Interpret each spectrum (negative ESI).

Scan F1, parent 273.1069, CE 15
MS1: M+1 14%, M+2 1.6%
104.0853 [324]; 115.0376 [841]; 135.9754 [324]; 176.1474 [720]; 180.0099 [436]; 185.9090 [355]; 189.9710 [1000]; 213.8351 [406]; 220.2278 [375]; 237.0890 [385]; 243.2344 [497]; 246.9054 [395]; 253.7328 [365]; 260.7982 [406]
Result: Not annotated. RT 8.1 min.

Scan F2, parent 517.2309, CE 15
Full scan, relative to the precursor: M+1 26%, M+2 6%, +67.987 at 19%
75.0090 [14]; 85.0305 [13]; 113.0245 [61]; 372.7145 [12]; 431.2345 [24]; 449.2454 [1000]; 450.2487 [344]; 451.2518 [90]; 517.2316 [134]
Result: Candidate ion formulas, none certain: C21H43O10P2- 0.43. RT 8.4 min.

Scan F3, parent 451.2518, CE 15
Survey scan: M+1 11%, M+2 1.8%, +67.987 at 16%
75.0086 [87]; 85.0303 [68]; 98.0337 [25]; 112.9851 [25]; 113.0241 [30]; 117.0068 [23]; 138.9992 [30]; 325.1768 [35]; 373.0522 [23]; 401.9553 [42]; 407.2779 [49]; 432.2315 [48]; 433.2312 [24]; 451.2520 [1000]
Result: Tentative composition C25H37O7-. The selected precursor is its M+2 isotope peak. RT 8.4 min.

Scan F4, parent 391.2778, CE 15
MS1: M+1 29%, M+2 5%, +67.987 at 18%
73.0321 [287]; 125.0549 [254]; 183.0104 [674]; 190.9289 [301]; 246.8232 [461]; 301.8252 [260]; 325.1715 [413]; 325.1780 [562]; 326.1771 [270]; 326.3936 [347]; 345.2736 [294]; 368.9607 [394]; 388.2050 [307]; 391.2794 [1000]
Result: Neutral losses: CH2O2 to 345.2736. RT 8.3 min.

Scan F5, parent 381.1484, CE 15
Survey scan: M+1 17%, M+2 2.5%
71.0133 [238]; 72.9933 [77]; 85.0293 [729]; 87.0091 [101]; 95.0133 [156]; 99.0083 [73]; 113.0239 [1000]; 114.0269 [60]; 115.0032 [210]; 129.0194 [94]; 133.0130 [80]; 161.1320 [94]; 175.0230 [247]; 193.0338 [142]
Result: Candidate ion formulas, none certain: C18H25N2O5S- 0.43. RT 7.3 min.

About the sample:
Instrument: Waters SYNAPT G2-S
